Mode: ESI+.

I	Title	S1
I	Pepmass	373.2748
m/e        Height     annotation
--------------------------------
131.0786   84
149.1030   84
171.1184   96         C13H15+
173.1342   88         C13H17+
183.1183   88         C14H15+
197.1432   88
211.1369   118
213.1652   213        C16H21+
216.1377   84
217.1605   84         C15H21O+
223.1467   86
239.1518   106
240.1310   102
243.1784   100        C17H23O+
245.1193   130        C15H17O3+
253.1964   86         C19H25+
355.2652   1000       C24H35O2+ (loss of H2O)
356.2669   90
357.2903   86
371.2165   94
371.2588   335
373.2719   512        precursor
END
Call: Tentative composition C24H37O3+. Retention 4.5 min.

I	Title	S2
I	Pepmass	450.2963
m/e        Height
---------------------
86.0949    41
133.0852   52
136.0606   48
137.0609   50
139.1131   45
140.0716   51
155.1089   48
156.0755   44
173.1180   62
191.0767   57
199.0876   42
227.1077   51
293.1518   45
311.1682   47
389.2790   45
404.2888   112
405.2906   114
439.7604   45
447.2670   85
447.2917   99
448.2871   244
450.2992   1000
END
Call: Neutral losses: CH2O2 to 404.2888. Formula candidates: C24H40N3O5+, score 0.22. Retention 4.3 min.

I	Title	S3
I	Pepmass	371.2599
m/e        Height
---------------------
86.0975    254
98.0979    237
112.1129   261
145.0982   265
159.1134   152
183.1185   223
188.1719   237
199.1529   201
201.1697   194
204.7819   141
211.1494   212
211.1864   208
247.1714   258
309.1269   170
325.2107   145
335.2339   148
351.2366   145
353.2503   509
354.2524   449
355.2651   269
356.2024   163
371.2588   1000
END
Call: Neutral losses: H2O to 353.2503. By mass alone: 112.1129 C7H14N+, 98.0979 C6H12N+, 86.0975 C5H12N+. Commonly read as 86.0975 (leucine or isoleucine immonium), though other structures fit. Retention 4.3 min.

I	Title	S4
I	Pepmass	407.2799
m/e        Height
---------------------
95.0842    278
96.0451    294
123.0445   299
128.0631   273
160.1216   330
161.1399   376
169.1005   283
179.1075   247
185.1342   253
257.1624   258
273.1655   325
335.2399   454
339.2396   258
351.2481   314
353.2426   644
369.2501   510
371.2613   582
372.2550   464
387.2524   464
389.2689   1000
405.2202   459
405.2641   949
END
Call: Tentative composition C24H39O5+. Retention 4.4 min.

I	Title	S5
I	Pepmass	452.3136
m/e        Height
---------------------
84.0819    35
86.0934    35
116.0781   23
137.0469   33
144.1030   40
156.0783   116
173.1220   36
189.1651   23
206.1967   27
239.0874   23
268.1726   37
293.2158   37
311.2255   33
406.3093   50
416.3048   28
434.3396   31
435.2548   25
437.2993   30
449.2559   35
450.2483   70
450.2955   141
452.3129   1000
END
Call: Tentative composition C24H42N3O5+. This scan alone may not settle the call. Retention 4.3 min.

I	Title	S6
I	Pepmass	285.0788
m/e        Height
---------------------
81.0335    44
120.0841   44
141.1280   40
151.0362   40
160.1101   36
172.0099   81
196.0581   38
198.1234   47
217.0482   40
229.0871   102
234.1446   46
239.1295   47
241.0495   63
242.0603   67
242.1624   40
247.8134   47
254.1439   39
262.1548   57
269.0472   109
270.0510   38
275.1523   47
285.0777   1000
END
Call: The ion is C16H13O5+. This scan alone may not settle the call. Retention 4.5 min.

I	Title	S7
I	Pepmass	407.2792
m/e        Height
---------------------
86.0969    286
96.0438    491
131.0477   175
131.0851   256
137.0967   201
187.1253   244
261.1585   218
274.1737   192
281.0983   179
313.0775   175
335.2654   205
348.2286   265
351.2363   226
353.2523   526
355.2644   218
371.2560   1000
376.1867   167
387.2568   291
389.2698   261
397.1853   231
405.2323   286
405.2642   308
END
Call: Neutral losses: H2O to 389.2698, 2 H2O to 371.2560. By mass alone: 86.0969 C5H12N+. Commonly read as 86.0969 (leucine or isoleucine immonium), though other structures fit. Formula candidates: C19H39N2O7+, score 0.10. Retention 4.4 min.

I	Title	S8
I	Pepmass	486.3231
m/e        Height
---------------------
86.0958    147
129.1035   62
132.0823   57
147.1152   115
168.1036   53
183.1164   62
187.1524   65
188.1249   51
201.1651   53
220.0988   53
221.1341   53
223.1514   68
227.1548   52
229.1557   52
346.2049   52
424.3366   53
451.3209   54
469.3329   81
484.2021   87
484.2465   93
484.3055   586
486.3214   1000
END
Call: Tentative composition C29H44NO5+. This scan alone may not settle the call. Retention 4.3 min.

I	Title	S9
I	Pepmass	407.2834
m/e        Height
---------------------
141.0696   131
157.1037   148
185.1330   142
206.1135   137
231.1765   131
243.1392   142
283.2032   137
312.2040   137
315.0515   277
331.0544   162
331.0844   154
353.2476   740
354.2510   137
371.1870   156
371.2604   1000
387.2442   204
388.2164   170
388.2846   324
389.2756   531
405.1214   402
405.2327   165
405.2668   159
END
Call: Tentative composition C24H39O5+. Retention 4.2 min.

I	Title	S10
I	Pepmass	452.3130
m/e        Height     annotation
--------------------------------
84.0791    24
86.0969    31         C5H12N+
110.0726   67         C5H8N3+
116.0746   21
133.1002   22         C10H13+
135.1197   27
138.0648   24
144.1029   63         C7H14NO2+
156.0782   125        C6H10N3O2+
203.1071   24         C13H15O2+
217.0924   23
219.1208   23
261.1498   22         C16H21O3+
287.1479   20
335.2063   20
404.2929   32         C23H38N3O3+ (loss of CH4O2)
406.3032   39
434.3241   20
449.2841   21
450.2535   26
450.2935   77
452.3133   1000       precursor
END
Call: C24H42N3O5+; most likely C24H41N3O5 as [M+H]+. No structure assigned. This scan alone may not settle the call. Retention 4.4 min.

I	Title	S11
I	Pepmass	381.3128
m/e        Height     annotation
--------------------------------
89.1076    182        C4H13N2+
125.0502   81
127.0410   55         C6H7O3+
131.0855   67         C10H11+
133.0652   72         C9H9O+
140.0805   54
150.1359   55
201.1136   79
202.1254   653        C13H16NO+
203.1246   96
216.1391   158
217.1426   91
229.1997   84
289.1457   58
301.2418   57
346.2758   164        C22H36NO2+ (loss of H2O + NH3)
363.2987   327        C22H39N2O2+ (loss of H2O)
379.1782   172
379.2440   105
379.2755   97
379.3020   70
381.3152   1000       precursor
END
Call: Tentative composition C22H41N2O3+. This scan alone may not settle the call. Retention 4.5 min.

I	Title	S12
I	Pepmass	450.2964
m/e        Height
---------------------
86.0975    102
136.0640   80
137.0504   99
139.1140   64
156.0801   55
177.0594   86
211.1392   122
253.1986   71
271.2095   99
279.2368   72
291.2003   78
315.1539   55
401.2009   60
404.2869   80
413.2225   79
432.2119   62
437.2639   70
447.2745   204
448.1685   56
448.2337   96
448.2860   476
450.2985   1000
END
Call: By mass alone: 86.0975 C5H12N+. Commonly read as 86.0975 (leucine or isoleucine immonium), though other structures fit. Retention 4.3 min.

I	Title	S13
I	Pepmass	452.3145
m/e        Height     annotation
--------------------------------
100.1135   38         C6H14N+
109.1024   33         C8H13+
110.0717   94         C5H8N3+
137.0475   40
139.1120   33         C9H15O+
144.1059   34
156.0814   107        C11H10N+
159.0964   63
159.1173   38         C12H15+
161.0947   42         C6H13N2O3+
163.1063   39
178.1309   33
329.1951   32
406.3114   74         C23H40N3O3+ (loss of CH2O2)
433.3039   33
434.2924   39
434.3281   36
435.2832   63         C24H39N2O5+ (loss of NH3)
449.7251   53
450.2062   61
450.2727   110
452.3141   1000       precursor
END
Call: Tentative composition C24H42N3O5+. This scan alone may not settle the call. Retention 4.4 min.

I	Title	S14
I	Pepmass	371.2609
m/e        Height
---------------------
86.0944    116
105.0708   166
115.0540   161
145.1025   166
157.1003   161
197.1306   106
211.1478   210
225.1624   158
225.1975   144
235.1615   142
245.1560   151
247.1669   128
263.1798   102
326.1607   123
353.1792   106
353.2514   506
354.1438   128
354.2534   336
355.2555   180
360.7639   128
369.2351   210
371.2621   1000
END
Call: Neutral losses: H2O to 353.2514. Retention 4.3 min.

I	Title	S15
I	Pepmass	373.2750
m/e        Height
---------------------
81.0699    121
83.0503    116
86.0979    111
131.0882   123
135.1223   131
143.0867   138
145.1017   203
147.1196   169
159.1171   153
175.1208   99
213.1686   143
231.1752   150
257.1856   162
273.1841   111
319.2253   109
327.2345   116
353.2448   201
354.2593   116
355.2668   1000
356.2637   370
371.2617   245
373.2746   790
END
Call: Neutral losses: H2O to 355.2668, C2H6O to 327.2345. By mass alone: 86.0979 C5H12N+. Retention 4.5 min.

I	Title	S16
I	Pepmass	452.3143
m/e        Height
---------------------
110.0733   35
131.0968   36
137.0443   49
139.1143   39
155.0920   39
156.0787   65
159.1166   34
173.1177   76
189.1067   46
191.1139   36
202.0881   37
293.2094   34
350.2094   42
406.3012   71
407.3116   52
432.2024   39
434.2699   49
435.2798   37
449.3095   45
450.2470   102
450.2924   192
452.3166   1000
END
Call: Tentative composition C24H42N3O5+. This scan alone may not settle the call. Retention 4.5 min.

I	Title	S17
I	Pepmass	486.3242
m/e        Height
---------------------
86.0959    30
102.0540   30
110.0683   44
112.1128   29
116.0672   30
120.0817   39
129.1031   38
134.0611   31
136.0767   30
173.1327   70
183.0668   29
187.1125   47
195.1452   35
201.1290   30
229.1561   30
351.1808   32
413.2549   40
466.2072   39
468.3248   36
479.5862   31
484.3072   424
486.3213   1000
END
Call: By mass alone: 112.1128 C7H14N+, 102.0540 C4H8NO2+, 86.0959 C5H12N+. Retention 4.3 min.

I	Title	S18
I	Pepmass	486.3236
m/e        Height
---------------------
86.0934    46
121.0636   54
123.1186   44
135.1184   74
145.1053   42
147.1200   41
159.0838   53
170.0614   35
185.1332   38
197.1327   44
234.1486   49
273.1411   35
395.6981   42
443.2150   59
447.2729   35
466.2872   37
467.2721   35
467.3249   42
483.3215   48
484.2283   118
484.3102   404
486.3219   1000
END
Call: By mass alone: 135.1184 C10H15+, 123.1186 C9H15+. Retention 4.3 min.

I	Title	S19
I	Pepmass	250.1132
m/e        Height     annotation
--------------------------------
126.0559   25
126.1057   24
134.0466   67         C5H4N5+
152.0588   37
165.0254   102        C6H5N4S+ (loss of C5H11N)
182.0516   605        C6H8N5S+ (loss of C5H8)
190.1254   29
194.0516   62         C7H8N5S+ (loss of C4H8)
204.1425   30
232.1493   26
237.0557   25
250.1131   1000       precursor
END
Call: Tentatively N-(3-methylbut-2-enyl)-2-methylsulfanyl-7H-purin-6-amine, CSc1nc(NCC=C(C)C)c2[nH]cnc2n1 (C11H15N5S, [M+H]+). This scan alone may not settle the call. Retention 4.5 min.
Possible structures for C11H15N5S [M+H]+ (probability): 54% N-(3-methylbut-2-enyl)-2-methylsulfanyl-7H-purin-6-amine, CSc1nc(NCC=C(C)C)c2[nH]cnc2n1; 46% something else

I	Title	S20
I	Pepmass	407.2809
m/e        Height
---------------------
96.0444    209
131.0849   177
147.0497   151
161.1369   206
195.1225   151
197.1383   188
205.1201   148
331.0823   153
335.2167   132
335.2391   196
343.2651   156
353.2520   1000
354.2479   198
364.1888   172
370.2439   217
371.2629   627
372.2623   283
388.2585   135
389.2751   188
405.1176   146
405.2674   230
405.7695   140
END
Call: Neutral losses: 2 H2O to 371.2629, 3 H2O to 353.2520, CH2O2 + H2O to 343.2651. Retention 4.3 min.

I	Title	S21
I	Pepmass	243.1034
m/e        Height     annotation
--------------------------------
81.0718    48         C6H9+
107.0507   470        C7H7O+
108.0526   70
120.0446   58
123.0439   1000       C7H7O2+
124.0455   106
133.0660   755        C9H9O+
134.0693   196
149.0582   68
226.1466   55
243.1021   884        precursor
END
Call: C15H15O3+; most likely C15H14O3 as [M+H]+. No structure assigned. This scan alone may not settle the call. Retention 4.4 min.
Possible structures for C15H14O3 [M+H]+ (probability): 18% Equol, Oc1ccc(C2COc3cc(O)ccc3C2)cc1; 7% 4-(3,4-dihydro-2H-chromen-3-yl)benzene-1,3-diol, Oc1ccc(C2COc3ccccc3C2)c(O)c1; 3% 2-(3-hydroxyphenyl)-3,4-dihydro-2H-chromen-7-ol, Oc1cccc(C2CCc3ccc(O)cc3O2)c1; 72% something else

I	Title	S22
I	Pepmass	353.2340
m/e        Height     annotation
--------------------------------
101.0607   180        C5H9O2+
111.0441   156        C6H7O2+
111.1183   60         C8H15+
117.0682   75
119.0817   61
121.1015   79         C9H13+
129.0555   204        C6H9O3+
141.0709   64         C11H9+
157.1026   85         C12H13+
163.0769   61         C10H11O2+
173.1000   83
181.0828   79
189.1624   117
299.2036   105        C20H27O2+ (loss of 3 H2O)
316.2063   67
317.1718   61
317.2139   492        C20H29O3+ (loss of 2 H2O)
318.2214   61
335.2209   212        C20H31O4+ (loss of H2O)
351.2042   69
351.2718   98
353.2344   1000       precursor
END
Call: C20H33O5+; most likely C20H32O5 as [M+H]+. No structure assigned. Retention 4.2 min.

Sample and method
Sample origin: Mus musculus
Instrument: maXis
Antibiotics: none
Strain: C57Bl/6
Time: 11 months
Health: obese, CD8KO
Extract: ethanol-water (9:1)
Genotype: Cd8a knockout
Material: feces
Treatment: normal chow diet
Method: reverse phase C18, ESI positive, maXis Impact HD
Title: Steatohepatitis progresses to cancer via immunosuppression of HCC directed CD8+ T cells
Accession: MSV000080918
